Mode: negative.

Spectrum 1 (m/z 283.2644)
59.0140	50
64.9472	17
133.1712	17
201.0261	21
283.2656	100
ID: Ion formula probably C18H35O2-. The spectrum may be mixed. Retention 550 s. Energy setting: 77.

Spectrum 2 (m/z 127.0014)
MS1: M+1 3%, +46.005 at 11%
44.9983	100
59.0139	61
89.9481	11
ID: Likely salt cluster ion: C3H4O4Na-. A better scan would help confirm this. Retention 561 s. Energy setting: 77.

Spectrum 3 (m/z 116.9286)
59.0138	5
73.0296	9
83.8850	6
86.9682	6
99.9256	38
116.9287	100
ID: Reads as inorganic or metal-containing ion. Retention 561 s. Energy setting: 77.

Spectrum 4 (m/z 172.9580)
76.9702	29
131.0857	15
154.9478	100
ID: Ion formula probably C2H5O5S2-. A better scan would help confirm this. The spectrum may be mixed. Retention 552 s. Energy setting: 77.
Assigned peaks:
  76.9702 = CHO2S- (loss of CH4O3S)
  154.9478 = C2H3O4S2- (loss of H2O)

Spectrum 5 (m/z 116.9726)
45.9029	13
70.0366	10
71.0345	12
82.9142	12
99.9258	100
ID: Reads as inorganic or metal-containing ion. The spectrum may be mixed. Retention 559 s. Energy setting: 77.

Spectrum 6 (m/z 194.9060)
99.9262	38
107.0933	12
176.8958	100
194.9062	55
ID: Reads as inorganic or metal-containing ion. Retention 558 s. Energy setting: 77.

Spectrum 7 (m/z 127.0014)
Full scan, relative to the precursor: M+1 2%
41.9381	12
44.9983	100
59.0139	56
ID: Likely salt cluster ion: C3H4O4Na-. Retention 557 s. Energy setting: 77.

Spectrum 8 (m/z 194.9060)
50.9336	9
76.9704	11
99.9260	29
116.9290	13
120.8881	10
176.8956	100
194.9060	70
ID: Reads as inorganic or metal-containing ion. Retention 555 s. Energy setting: 77.

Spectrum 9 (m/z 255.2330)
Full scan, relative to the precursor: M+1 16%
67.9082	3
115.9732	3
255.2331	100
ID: Ion formula probably C16H31O2-. A better scan would help confirm this. Retention 565 s. Energy setting: 77.

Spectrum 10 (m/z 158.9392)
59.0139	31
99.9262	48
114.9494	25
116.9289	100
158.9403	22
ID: Reads as inorganic or metal-containing ion. Retention 558 s. Energy setting: 77.

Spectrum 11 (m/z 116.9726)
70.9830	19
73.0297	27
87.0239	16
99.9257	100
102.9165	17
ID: Reads as inorganic or metal-containing ion. The spectrum may be mixed. Retention 562 s. Energy setting: 77.

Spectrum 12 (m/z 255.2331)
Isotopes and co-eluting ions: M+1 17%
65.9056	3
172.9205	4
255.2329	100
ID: Ion formula probably C16H31O2-. A better scan would help confirm this. Retention 561 s. Energy setting: 77.

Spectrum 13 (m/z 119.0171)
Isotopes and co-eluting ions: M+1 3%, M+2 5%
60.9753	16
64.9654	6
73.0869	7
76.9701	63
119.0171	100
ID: Ion C4H7O2S-, likely [M-H]- of C4H8O2S; structure open. Retention 560 s. Energy setting: 77.
Assigned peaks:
  60.9753 = CHOS- (loss of C3H6O)
  76.9701 = CHO2S- (loss of C3H6)
  119.0171 = C4H7O2S- precursor

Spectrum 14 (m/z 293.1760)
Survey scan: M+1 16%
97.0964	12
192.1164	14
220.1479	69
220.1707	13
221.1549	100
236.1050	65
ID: Ion C17H25O4-, likely [M-H]- of C17H26O4; structure open. A better scan would help confirm this. Retention 555 s. Energy setting: 77.
Possible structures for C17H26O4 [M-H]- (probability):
  CC(C)(C)C1=CC(O)(CCC(=O)O)C=C(C(C)(C)C)C1=O, p=10%
  (3,5-ditert-butyl-4-hydroxyphenyl) 3-hydroxypropanoate, CC(C)(C)c1cc(OC(=O)CCO)cc(C(C)(C)C)c1O, p=8%
  other, p=82%
Assigned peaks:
  192.1164 = C12H16O2-•
  221.1549 = C14H21O2- (loss of C3H4O2)
  236.1050 = C13H16O4-•

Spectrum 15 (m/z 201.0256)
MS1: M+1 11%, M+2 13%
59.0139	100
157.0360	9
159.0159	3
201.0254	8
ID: Candidate ion formulas, none certain: C5H13O4S2- (score 0.26, explains 60%). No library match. Retention 553 s. Energy setting: 77.

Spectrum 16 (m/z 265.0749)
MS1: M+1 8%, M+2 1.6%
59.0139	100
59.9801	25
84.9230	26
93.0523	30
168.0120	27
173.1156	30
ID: Ion formula probably C10H17O6S-. A better scan would help confirm this. Some main peaks are unassigned, so the spectrum may be mixed. Retention 557 s. Energy setting: 77.

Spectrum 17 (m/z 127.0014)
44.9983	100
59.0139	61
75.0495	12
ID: Likely salt cluster ion: C3H4O4Na-. Retention 565 s. Energy setting: 77.

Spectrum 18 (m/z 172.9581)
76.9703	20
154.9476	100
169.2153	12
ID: Ion formula probably C2H5O5S2-. A better scan would help confirm this. The spectrum may be mixed. Retention 560 s. Energy setting: 77.
Assigned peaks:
  76.9703 = CHO2S- (loss of CH4O3S)
  154.9476 = C2H3O4S2- (loss of H2O)

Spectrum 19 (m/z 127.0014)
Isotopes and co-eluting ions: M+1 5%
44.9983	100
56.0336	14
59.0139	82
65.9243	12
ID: Likely salt cluster ion: C3H4O4Na-. Retention 550 s. Energy setting: 77.

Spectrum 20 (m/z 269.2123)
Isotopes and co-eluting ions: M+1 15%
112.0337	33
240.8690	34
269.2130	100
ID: The ion is C16H29O3-. A better scan would help confirm this. Retention 564 s. Energy setting: 77.

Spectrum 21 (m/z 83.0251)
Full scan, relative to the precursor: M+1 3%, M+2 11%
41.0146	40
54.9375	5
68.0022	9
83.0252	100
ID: Ion C3H3N2O-, likely [M-H]- of C3H4N2O; structure open. Retention 551 s. Energy setting: 77.
Assigned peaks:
  68.0022 = C2N2O-•
  83.0252 = C3H3N2O- precursor

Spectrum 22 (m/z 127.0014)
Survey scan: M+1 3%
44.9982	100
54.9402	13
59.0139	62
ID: Likely salt cluster ion: C3H4O4Na-. Retention 554 s. Energy setting: 77.

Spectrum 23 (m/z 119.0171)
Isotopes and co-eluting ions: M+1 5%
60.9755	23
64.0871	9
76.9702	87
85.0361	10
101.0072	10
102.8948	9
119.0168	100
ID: Ion formula probably C4H7O2S-. Likely class: Sulfonyls. Retention 553 s. Energy setting: 77.
Assigned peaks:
  60.9755 = CHOS- (loss of C3H6O)
  76.9702 = CHO2S- (loss of C3H6)
  101.0072 = C4H5OS- (loss of H2O)
  119.0168 = C4H7O2S- precursor

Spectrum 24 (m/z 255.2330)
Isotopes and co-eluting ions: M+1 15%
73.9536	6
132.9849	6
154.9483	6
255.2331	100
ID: The ion is C16H31O2-. A better scan would help confirm this. Retention 557 s. Energy setting: 77.

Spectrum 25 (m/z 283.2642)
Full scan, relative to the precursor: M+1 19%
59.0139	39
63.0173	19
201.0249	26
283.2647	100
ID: The ion is C18H35O2-. Retention 554 s. Energy setting: 77.

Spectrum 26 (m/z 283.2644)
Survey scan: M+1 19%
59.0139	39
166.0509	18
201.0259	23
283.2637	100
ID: Ion formula probably C18H35O2-. Retention 558 s. Energy setting: 77.

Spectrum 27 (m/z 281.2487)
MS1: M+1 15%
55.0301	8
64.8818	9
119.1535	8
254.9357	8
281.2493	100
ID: Ion formula probably C18H33O2-. Retention 565 s. Energy setting: 77.

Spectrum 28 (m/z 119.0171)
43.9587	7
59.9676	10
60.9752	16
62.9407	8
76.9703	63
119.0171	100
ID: Ion formula probably C4H7O2S-. Likely class: Sulfonyls. The spectrum may be mixed. Retention 557 s. Energy setting: 77.
Assigned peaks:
  60.9752 = CHOS- (loss of C3H6O)
  76.9703 = CHO2S- (loss of C3H6)
  119.0171 = C4H7O2S- precursor

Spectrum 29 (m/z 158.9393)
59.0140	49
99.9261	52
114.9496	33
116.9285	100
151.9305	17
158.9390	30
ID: Reads as inorganic or metal-containing ion. Retention 562 s. Energy setting: 77.

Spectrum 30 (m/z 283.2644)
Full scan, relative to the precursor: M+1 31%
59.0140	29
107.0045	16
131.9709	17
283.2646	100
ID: Ion formula probably C18H35O2-. Retention 565 s. Energy setting: 77.

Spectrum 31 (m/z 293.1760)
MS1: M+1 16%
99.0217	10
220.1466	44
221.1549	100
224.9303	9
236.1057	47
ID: Candidate ion formulas, none certain: C17H25O4- (score 0.72, explains 79%). Top candidate: [M+CH3COO]- of C15H22O2. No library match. Retention 562 s. Energy setting: 77.

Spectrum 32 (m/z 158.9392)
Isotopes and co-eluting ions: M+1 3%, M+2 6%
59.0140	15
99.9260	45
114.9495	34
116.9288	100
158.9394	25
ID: Reads as inorganic or metal-containing ion. Retention 555 s. Energy setting: 77.

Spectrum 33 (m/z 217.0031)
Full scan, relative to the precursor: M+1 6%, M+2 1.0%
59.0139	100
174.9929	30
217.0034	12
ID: Neutral losses: C2H2O to 174.9929. Candidate ion formulas, none certain: C4H11O6P2- (score 0.73, explains 81%); C5H5N4O4S- (score 0.26, explains 81%). Top candidate: [M-H]- of C4H12O6P2. If C4H11O6P2-: main product ions: 174.9929 C2H9O5P2-, 59.0139 C2H3O2-. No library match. Retention 550 s. Energy setting: 77.

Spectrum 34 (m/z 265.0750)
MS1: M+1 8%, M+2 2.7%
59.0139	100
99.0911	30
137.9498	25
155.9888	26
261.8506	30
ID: Ion formula probably C10H17O6S-. A better scan would help confirm this. Some main peaks are unassigned, so the spectrum may be mixed. Retention 561 s. Energy setting: 77.

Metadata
Acquired on: Thermo Orbitrap Exploris 240
Run type: blank
Sample: material: Bacterial cells
Data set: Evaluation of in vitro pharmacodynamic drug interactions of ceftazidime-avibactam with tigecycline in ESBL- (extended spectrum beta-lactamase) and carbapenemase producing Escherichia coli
